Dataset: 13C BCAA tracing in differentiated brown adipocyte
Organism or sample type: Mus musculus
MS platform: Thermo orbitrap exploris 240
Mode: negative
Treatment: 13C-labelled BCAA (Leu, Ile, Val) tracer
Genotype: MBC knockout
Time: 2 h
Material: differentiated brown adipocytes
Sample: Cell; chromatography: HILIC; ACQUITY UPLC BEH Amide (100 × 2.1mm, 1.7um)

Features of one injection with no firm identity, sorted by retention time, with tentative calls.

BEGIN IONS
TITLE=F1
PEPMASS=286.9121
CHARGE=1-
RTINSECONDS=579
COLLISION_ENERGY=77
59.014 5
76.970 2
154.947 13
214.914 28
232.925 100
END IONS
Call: Reads as inorganic or metal-containing ion. This scan alone may not settle the call. Confidence 0.78.

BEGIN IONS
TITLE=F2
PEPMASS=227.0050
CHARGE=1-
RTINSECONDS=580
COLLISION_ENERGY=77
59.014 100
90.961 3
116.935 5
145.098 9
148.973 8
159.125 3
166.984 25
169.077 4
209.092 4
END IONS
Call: Precursor loses C2H4O2 to 166.984. Formula candidates: C6H11O5S2- (score 0.13, explains 42%).

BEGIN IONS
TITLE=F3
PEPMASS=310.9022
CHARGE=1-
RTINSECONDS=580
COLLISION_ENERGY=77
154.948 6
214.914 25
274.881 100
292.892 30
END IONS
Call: Reads as inorganic or metal-containing ion. Confidence 0.80.

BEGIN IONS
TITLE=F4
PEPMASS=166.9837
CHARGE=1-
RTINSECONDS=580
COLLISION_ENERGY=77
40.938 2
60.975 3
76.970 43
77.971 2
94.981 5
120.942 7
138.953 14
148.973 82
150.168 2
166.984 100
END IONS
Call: Reads as inorganic or metal-containing ion. Confidence 0.80.

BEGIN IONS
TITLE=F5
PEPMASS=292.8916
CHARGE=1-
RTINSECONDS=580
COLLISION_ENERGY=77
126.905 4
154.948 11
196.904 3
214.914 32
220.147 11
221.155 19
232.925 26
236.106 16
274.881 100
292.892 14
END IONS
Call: Reads as inorganic or metal-containing ion. Confidence 0.80. The spectrum may be mixed.

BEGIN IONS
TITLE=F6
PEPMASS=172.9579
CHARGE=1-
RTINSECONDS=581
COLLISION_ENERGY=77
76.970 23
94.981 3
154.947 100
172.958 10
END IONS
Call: Reads as inorganic or metal-containing ion. Confidence 0.80.

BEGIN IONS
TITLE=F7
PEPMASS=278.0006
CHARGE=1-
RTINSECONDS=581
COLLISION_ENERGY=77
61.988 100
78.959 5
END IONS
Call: Formula candidates: C7H9N3O5PS- (score 0.56, explains 79%).

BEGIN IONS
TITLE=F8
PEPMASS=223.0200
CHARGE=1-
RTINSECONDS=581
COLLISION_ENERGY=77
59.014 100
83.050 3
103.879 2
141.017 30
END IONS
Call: Probably not a sample metabolite as such: salt cluster ion, C6H9O6Na2-. This scan alone may not settle the call. Confidence 0.95.
